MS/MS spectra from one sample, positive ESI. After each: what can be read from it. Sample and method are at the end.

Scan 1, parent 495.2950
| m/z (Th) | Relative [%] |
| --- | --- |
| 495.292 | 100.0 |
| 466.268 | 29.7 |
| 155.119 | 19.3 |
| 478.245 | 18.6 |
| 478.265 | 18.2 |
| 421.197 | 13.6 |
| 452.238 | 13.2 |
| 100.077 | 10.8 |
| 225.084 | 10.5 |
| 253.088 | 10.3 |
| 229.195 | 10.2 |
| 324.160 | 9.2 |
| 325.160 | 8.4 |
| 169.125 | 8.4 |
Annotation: C28H39N4O4+; most likely C28H38N4O4 as [M+H]+. No structure assigned. This scan alone may not settle the call. (p = 0.92). It comes off at 167 s.

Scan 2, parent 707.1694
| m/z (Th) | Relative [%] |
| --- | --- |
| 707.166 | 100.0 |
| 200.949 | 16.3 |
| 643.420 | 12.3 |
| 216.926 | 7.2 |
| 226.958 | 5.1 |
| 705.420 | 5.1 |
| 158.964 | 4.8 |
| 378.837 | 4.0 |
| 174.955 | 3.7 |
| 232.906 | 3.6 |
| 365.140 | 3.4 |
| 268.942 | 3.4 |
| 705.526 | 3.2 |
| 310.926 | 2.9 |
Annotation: Reads as siloxane background ion. This scan alone may not settle the call. (p = 0.93). It comes off at 516 s.

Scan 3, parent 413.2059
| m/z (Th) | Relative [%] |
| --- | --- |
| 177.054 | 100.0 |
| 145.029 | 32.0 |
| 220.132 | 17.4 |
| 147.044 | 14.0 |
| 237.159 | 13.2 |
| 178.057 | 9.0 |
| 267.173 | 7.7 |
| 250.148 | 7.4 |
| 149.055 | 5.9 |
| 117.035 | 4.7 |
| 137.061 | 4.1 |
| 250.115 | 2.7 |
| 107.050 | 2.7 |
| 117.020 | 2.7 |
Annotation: C23H29N2O5+; most likely C23H28N2O5 as [M+H]+. No structure assigned. (p = 0.87). It comes off at 222 s.
Chance of each structure for C23H28N2O5 [M+H]+: 16% COc1cc(C=CC(=O)NCCCCNC(=O)CCc2ccc(O)cc2)ccc1O (in silico); 4% COc1cc(C=CC(=O)N(CCCCN)C(=O)CCc2ccc(O)cc2)ccc1O (in silico); 80% something else

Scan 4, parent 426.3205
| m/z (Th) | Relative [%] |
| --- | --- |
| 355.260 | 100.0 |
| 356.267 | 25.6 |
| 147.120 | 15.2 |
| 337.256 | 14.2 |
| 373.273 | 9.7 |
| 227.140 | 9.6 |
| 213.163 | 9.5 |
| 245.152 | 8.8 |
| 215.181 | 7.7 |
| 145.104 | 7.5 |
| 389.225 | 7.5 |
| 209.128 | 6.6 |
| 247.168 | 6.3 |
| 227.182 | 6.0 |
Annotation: Composition C24H44NO5+; not identified further. This scan alone may not settle the call. Some main peaks are unassigned, so the spectrum may be mixed. It comes off at 300 s.

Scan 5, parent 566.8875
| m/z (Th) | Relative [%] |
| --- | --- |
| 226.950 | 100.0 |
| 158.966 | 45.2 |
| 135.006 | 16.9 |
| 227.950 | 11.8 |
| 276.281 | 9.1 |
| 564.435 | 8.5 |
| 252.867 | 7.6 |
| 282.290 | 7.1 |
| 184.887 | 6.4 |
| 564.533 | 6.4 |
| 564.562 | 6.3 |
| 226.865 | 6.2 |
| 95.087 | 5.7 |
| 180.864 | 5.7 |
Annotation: Probably not a sample metabolite as such: salt cluster ion, C8O8F12Na5+. (p = 0.86). It comes off at 540 s.

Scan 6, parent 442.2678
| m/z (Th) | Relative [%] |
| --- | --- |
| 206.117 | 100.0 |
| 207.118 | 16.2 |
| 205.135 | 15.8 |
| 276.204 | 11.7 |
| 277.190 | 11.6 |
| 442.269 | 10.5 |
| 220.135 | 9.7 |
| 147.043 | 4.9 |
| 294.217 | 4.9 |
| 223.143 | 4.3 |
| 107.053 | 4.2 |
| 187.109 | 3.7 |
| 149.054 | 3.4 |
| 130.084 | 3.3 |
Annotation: C25H36N3O4+; most likely C25H35N3O4 as [M+H]+. No structure assigned. (p = 0.84). It comes off at 178 s.
Chance of each structure for C25H35N3O4 [M+H]+: 11% NCCCCN(CCCNC(=O)CCc1ccc(O)cc1)C(=O)CCc1ccc(O)cc1 (in silico); 5% O=C(CCc1ccc(O)cc1)NCCCCNCCCNC(=O)CCc1ccc(O)cc1 (in silico); 84% something else

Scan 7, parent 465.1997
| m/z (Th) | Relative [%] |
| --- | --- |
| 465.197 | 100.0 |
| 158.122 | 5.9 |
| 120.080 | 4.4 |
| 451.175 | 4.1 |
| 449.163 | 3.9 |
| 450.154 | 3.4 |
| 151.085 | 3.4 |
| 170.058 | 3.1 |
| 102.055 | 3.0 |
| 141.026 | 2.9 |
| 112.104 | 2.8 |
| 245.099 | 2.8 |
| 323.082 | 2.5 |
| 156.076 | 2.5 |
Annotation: Composition C24H30N2NaO6+; not identified further. This ion alone may not settle the call. It comes off at 218 s.

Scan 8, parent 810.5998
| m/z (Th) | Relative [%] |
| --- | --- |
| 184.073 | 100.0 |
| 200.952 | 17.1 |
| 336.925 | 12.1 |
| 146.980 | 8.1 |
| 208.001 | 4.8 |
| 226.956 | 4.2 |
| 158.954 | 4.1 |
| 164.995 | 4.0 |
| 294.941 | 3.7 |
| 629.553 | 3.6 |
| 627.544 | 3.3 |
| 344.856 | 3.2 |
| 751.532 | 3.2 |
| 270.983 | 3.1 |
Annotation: Likely the lipid PC 38:4 (C46H84NO8P, [M+H]+). (p = 0.90). It comes off at 520 s.

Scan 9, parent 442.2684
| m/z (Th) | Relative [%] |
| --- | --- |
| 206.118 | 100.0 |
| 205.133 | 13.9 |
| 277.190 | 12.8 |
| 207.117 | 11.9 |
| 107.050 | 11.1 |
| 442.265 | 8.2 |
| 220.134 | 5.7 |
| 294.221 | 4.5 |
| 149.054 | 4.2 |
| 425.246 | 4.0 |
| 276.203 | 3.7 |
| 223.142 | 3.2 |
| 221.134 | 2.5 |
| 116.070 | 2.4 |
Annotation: C25H36N3O4+; most likely C25H35N3O4 as [M+H]+. No structure assigned. (p = 0.87). It comes off at 180 s.
Chance of each structure for C25H35N3O4 [M+H]+: 11% NCCCCN(CCCNC(=O)CCc1ccc(O)cc1)C(=O)CCc1ccc(O)cc1 (in silico); 5% O=C(CCc1ccc(O)cc1)NCCCCNCCCNC(=O)CCc1ccc(O)cc1 (in silico); 84% something else

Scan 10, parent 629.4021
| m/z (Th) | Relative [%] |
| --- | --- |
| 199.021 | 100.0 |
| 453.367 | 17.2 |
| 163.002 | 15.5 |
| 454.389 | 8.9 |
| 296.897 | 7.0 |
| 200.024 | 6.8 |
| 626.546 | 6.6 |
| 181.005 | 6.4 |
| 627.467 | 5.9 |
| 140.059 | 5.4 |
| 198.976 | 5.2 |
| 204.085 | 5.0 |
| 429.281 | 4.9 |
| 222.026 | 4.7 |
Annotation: C35H58NaO8+; most likely C35H58O8 as [M+Na]+. No structure assigned. (p = 0.89). It comes off at 488 s.
Chance of each structure for C35H58O8 [M+Na]+: 14% Cc1c(C)c2c(c(C)c1OC1OC(C(=O)O)C(O)C(O)C1O)CCC(C)(CCCC(C)CCCC(C)CCCC(C)C)O2 (in silico); 86% something else

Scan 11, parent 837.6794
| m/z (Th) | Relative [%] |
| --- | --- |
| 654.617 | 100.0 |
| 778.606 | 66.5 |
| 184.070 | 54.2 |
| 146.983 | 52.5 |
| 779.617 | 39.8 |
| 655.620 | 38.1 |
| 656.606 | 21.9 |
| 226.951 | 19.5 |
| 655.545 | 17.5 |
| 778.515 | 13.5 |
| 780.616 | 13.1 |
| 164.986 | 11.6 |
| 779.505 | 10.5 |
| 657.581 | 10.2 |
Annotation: Likely the lipid SM 42:1;O2 (C47H95N2O6P, [M+Na]+). (p = 0.74). It comes off at 493 s.

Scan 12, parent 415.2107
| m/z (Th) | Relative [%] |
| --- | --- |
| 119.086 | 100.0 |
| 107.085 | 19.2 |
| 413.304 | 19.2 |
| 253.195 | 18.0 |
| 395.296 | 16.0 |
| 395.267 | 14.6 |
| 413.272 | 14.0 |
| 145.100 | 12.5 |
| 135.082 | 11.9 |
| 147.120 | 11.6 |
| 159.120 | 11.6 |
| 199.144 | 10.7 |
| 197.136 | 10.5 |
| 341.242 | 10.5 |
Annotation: Ion formula probably C24H31O6+. (p = 0.52). It comes off at 326 s.
Chance of each structure for C24H30O6 [M+H]+: 21% Dimethyldibenzylidene sorbitol, Cc1ccc(C2OC3COC(c4ccc(C)c(C)c4)OC3C(C(O)CO)O2)cc1C; 79% something else

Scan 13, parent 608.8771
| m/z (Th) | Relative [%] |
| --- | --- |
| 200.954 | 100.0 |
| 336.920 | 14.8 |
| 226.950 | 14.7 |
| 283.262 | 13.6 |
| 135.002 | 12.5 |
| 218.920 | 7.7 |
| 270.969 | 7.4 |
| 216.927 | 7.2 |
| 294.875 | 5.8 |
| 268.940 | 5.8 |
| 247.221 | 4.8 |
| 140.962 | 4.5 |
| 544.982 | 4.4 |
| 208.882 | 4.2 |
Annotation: Reads as inorganic or metal-containing ion. (p = 0.80). It comes off at 557 s.

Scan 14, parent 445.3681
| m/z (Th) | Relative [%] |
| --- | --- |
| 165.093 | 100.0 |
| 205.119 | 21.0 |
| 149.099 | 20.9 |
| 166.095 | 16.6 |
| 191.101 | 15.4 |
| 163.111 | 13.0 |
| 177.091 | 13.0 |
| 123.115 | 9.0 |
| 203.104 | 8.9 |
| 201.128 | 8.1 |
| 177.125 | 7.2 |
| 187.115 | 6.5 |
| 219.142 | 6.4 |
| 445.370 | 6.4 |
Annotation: C29H49O3+; most likely C29H48O3 as [M+H]+. No structure assigned. Some main peaks are unassigned, so the spectrum may be mixed. It comes off at 456 s.

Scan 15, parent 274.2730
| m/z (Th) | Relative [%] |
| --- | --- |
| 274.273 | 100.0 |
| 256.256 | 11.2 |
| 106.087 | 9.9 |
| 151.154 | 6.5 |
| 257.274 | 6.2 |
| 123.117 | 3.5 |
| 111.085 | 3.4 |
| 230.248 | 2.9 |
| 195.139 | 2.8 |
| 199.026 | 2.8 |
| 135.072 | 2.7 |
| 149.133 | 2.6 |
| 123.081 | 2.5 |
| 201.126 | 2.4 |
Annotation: Composition C16H36NO2+; not identified further. This scan alone may not settle the call. It comes off at 286 s.

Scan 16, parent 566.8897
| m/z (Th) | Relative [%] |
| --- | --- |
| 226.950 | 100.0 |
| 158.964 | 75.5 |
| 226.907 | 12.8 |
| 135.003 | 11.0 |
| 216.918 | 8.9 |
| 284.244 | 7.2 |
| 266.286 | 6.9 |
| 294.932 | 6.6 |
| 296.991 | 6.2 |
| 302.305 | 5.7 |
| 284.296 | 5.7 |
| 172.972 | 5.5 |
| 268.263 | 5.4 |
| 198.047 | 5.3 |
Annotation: Reads as inorganic or metal-containing ion. This scan alone may not settle the call. (p = 0.78). It comes off at 552 s.

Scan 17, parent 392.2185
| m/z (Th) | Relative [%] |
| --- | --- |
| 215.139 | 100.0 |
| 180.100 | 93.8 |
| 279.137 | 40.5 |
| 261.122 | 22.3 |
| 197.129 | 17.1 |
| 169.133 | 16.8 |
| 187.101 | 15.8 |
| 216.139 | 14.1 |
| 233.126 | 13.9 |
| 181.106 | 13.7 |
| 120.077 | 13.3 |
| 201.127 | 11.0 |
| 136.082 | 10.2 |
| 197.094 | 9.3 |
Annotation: Ion formula probably C20H30N3O5+. This scan alone may not settle the call. (p = 0.60). It comes off at 177 s.
Chance of each structure for C20H29N3O5 [M+H]+: 21% Tyr-Pro-Ile, CCC(C)C(NC(=O)C1CCCN1C(=O)C(N)Cc1ccc(O)cc1)C(=O)O; 8% Tyr-Pro-Leu, CC(C)CC(NC(=O)C1CCCN1C(=O)C(N)Cc1ccc(O)cc1)C(=O)O; 71% something else

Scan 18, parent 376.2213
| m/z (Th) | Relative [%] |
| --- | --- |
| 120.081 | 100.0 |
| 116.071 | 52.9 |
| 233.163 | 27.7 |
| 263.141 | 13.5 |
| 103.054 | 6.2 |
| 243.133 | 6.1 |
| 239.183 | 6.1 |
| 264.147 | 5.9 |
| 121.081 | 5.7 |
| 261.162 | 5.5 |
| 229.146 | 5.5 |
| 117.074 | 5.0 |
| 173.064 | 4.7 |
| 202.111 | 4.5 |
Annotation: C20H30N3O4+; most likely C20H29N3O4 as [M+H]+. No structure assigned. Likely class: Carboxylic acids and derivatives. (p = 0.92). It comes off at 180 s.
Chance of each structure for C20H29N3O4 [M+H]+: 9% Phe-Ile-Pro, CCC(C)C(NC(=O)C(N)Cc1ccccc1)C(=O)N1CCCC1C(=O)O; 6% Phe-Leu-Pro, CC(C)CC(NC(=O)C(N)Cc1ccccc1)C(=O)N1CCCC1C(=O)O; 85% something else

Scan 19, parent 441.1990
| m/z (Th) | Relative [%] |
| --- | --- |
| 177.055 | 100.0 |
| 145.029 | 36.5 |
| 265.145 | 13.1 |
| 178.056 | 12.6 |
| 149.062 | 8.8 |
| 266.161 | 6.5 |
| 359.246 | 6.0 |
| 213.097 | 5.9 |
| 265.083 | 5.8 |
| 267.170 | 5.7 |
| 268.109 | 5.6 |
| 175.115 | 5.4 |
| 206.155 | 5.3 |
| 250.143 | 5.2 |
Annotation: [M+H]+ of C24H28N2O6; a weak lead is Diferuloyl putrescine, COc1cc(C=CC(=O)NCCCCNC(=O)C=Cc2ccc(O)c(OC)c2)ccc1O or something close to it. Likely class: Cinnamic acids and derivatives. (p = 0.61). It comes off at 231 s.
Chance of each structure for C24H28N2O6 [M+H]+: 47% Diferuloyl putrescine, COc1cc(C=CC(=O)NCCCCNC(=O)C=Cc2ccc(O)c(OC)c2)ccc1O; 53% something else

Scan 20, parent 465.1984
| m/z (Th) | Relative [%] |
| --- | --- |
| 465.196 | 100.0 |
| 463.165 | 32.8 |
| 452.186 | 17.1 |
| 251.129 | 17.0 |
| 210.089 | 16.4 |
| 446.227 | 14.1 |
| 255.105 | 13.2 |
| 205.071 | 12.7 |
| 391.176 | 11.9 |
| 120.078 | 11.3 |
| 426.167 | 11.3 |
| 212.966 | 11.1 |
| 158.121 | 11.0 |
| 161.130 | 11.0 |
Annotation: C24H30N2NaO6+; most likely C24H30N2O6 as [M+Na]+. No structure assigned. This ion alone may not settle the call. (p = 0.86). It comes off at 220 s.

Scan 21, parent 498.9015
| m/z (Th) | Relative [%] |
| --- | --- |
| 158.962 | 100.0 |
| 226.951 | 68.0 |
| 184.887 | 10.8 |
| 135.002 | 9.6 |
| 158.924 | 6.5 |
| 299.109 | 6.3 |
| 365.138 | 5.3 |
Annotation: Reads as inorganic or metal-containing ion. (p = 0.80). It comes off at 559 s.

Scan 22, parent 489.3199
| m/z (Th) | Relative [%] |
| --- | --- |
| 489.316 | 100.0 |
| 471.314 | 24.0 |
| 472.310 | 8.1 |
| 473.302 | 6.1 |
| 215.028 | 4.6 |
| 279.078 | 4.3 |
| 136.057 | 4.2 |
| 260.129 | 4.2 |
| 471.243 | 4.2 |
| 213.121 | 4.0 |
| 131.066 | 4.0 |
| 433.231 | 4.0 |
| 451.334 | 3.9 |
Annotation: Composition C27H46NaO6+; not identified further. This ion alone may not settle the call. It comes off at 326 s.

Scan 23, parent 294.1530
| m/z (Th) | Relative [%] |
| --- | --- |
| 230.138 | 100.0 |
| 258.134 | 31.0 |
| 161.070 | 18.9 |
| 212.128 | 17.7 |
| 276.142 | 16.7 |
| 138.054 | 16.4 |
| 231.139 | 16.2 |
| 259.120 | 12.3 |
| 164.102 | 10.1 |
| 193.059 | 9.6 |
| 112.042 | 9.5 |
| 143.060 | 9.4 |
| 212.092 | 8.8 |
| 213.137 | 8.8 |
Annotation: C12H24NO7+; most likely C12H23NO7 as [M+H]+. No structure assigned. (p = 0.76). It comes off at 22 s.

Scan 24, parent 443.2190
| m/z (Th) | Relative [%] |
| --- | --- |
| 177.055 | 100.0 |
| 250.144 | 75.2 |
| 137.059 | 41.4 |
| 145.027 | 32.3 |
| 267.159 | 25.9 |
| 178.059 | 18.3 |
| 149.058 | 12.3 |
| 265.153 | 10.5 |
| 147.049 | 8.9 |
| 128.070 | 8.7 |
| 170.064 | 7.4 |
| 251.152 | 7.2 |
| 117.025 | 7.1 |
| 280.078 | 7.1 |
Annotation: Ion formula probably C24H31N2O6+. (p = 0.59). It comes off at 220 s.

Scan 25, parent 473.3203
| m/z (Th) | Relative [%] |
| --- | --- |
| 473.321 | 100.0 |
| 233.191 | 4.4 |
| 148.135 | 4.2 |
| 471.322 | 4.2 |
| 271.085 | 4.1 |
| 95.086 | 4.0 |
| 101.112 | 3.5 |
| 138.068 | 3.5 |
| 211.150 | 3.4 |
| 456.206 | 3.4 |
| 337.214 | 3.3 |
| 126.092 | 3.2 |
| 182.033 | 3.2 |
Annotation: Ion formula probably C27H46NaO5+. This scan alone may not settle the call. It comes off at 345 s.

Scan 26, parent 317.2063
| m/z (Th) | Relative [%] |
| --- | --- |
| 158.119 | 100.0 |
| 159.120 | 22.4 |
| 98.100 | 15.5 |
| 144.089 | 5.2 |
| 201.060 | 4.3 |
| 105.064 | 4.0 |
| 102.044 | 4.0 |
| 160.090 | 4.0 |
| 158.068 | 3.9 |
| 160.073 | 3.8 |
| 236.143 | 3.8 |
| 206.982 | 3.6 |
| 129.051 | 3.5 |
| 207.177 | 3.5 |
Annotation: Ion formula probably C18H30NaO3+. This ion alone may not settle the call. Some main peaks are unassigned, so the spectrum may be mixed. It comes off at 188 s.

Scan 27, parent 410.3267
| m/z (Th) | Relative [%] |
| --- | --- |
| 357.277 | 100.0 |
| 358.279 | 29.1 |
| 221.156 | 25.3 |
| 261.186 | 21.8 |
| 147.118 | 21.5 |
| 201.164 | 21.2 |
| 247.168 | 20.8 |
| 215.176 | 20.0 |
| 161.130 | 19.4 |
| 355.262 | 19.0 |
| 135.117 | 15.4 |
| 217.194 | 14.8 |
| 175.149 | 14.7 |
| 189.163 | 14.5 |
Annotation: C24H44NO4+; most likely C24H40O4 as [M+NH4]+. No structure assigned. (p = 0.72). It comes off at 340 s.
Chance of each structure for C24H40O4 [M+NH4]+: 7% Deoxycholic acid, CC(CCC(=O)O)C1CCC2C3CCC4CC(O)CCC4(C)C3CC(O)C12C; 4% ChenoDeoxyCholic acid, CC(CCC(=O)O)C1CCC2C3C(O)CC4CC(O)CCC4(C)C3CCC12C; 3% Hyodeoxycholic acid, CC(CCC(=O)O)C1CCC2C3CC(O)C4CC(O)CCC4(C)C3CCC12C; 86% something else

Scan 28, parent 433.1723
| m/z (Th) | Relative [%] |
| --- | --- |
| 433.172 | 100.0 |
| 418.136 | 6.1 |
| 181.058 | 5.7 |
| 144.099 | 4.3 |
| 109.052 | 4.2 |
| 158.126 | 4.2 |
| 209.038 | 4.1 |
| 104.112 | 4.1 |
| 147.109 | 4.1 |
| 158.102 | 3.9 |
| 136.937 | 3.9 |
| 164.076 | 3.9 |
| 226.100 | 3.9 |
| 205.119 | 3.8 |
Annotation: Composition C23H26N2NaO5+; not identified further. This ion alone may not settle the call. It comes off at 231 s.

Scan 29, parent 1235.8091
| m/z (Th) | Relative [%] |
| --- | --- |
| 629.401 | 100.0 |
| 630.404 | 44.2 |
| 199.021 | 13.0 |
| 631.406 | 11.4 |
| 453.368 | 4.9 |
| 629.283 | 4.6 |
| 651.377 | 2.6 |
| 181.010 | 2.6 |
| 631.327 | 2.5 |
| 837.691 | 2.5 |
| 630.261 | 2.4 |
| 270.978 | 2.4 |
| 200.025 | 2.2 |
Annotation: Composition C70H116NaO16+; not identified further. This ion alone may not settle the call. Some main peaks are unassigned, so the spectrum may be mixed. It comes off at 490 s.

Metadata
Source given for the study: animalia
Instrument: maXis
Preparation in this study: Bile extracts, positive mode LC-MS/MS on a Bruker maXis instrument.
Material: bile
Method: positive mode LC-MS/MS, maXis
Title: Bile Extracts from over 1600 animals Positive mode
